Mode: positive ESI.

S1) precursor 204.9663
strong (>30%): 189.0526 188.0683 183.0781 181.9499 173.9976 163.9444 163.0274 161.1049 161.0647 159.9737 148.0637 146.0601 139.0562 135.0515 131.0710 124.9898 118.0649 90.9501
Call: No confident match or formula. Eluted at 0.7 min.

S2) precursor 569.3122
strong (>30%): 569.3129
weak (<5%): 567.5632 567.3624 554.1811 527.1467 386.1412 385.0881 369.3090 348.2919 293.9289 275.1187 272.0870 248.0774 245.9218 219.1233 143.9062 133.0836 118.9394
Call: Ion formula probably C24H50NaO13+. Another ion of the same compound would help confirm this. Eluted at 2.0 min.

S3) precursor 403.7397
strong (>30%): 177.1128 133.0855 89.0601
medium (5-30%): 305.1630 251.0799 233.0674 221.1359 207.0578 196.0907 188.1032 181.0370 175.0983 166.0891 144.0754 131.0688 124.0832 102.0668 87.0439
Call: Small ions: 89.0601 C4H9O2+, 87.0439 C4H7O2+. Eluted at 2.5 min.

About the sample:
Organism or sample type: Homo sapiens
Instrument: maXis
Material: feces (swab extract)
Extract: 90% ethanol
Title: AMG 500 09202016
Keywords: Fecal, American Gut, Vegetarian, Carnivore
